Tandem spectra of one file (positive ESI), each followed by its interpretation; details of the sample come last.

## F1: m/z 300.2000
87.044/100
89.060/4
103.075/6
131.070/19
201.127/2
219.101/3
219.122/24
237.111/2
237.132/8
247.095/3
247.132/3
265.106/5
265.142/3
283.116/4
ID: Tentatively Hexaethylene glycol, OCCOCCOCCOCCOCCOCCO (C12H26O7, [M+NH4]+). Estimated probability 0.59. tR 207 s.
Fragment ions: 87.044 C4H7O2+; 103.075 C5H11O2+; 131.070 C6H11O3+; 219.122 C10H19O5+; 237.132 C10H21O6+
Structure candidates for C12H26O7 [M+NH4]+, most likely first: 59% Hexaethylene glycol, OCCOCCOCCOCCOCCOCCO; 41% not listed

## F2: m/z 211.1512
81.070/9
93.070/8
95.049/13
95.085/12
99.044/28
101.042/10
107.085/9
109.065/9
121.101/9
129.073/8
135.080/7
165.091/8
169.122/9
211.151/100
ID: Likely formula C13H22S ([M+H]+, ion C13H23S+). This scan alone may not settle the call. Estimated probability 0.83. tR 208 s.
Fragment ions: 81.070 C6H9+; 93.070 C7H9+; 95.085 C7H11+; 101.042 C5H9S+; 107.085 C8H11+; 129.073 C7H13S+; 211.151 C13H23S+ (precursor)

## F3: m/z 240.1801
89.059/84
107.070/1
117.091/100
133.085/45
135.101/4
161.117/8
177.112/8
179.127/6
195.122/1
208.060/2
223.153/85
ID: Tentatively 3,6,9,12-Tetraoxatetradecan-1-ol, CCOCCOCCOCCOCCO (C10H22O5, [M+NH4]+). Class: Organooxygen compounds. Estimated probability 0.69. tR 209 s.
Fragment ions: 89.059 C4H9O2+; 117.091 C6H13O2+; 135.101 C6H15O3+; 161.117 C8H17O3+; 177.112 C8H17O4+; 179.127 C8H19O4+; 223.153 C10H23O5+
Structure candidates for C10H22O5 [M+NH4]+, most likely first: 69% 3,6,9,12-Tetraoxatetradecan-1-ol, CCOCCOCCOCCOCCO; 31% not listed

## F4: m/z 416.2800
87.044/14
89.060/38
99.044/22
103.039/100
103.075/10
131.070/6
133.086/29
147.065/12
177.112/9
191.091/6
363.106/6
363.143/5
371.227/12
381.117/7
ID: By mass alone: 147.065 C6H11O4+, 131.070 C6H11O3+, 103.075 C5H11O2+, 103.039 C4H7O3+, 99.044 C5H7O2+, 89.060 C4H9O2+, 87.044 C4H7O2+. Often a marker: 89.060 (polyethylene glycol unit); isomers are possible. tR 209 s.

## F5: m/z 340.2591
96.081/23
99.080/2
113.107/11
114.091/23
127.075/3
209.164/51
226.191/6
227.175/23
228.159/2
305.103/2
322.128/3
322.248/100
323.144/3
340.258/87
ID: Tentatively O=C1CCCCCNC(=O)CCCCCNC(=O)CCCCCN1 (C18H33N3O3, [M+H]+). Class: Lactams. Estimated probability 0.69. tR 213 s.
Fragment ions: 96.081 C6H10N+; 113.107 C6H13N2+; 114.091 C6H12NO+; 209.164 C12H21N2O+; 226.191 C12H24N3O+; 227.175 C12H23N2O2+; 322.248 C18H32N3O2+; 340.258 C18H34N3O3+ (precursor)
Structure candidates, most likely first: 69% O=C1CCCCCNC(=O)CCCCCNC(=O)CCCCCN1 as [M+H]+; 3% 6-[6-(6-aminohexanoylamino)hexanoylamino]hexanoic acid, NCCCCCC(=O)NCCCCCC(=O)NCCCCCC(=O)O as [M+H-H2O]+; 28% not listed

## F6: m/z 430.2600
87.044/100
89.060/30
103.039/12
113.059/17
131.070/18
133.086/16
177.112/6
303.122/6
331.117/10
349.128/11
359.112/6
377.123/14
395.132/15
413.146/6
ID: By mass alone: 131.070 C6H11O3+, 113.059 C6H9O2+, 103.039 C4H7O3+, 89.060 C4H9O2+, 87.044 C4H7O2+. Often a marker: 89.060 (polyethylene glycol unit); isomers are possible. tR 214 s.

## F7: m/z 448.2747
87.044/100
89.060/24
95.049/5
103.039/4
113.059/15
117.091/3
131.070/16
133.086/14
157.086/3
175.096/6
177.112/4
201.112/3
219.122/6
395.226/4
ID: Best ion formula, uncertain: C18H42NO11+. Estimated probability 0.66. tR 215 s.
Fragment ions: 87.044 C4H7O2+; 89.060 C4H9O2+; 95.049 C6H7O+; 113.059 C6H9O2+; 131.070 C6H11O3+; 175.096 C8H15O4+; 219.122 C10H19O5+; 395.226 C18H35O9+

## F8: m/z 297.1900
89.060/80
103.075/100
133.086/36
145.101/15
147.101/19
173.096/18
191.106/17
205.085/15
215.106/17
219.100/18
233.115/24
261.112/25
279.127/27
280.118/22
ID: [M+H]+ of C13H28O7; a weak lead is hexaethylene glycol monomethyl ether, COCCOCCOCCOCCOCCOCCO or something close to it. Class: Organooxygen compounds. Estimated probability 0.51. tR 218 s.
Fragment ions: 89.060 C4H9O2+; 103.075 C5H11O2+; 147.101 C7H15O3+
Structure candidates for C13H28O7 [M+H]+, most likely first: 40% hexaethylene glycol monomethyl ether, COCCOCCOCCOCCOCCOCCO; 60% not listed
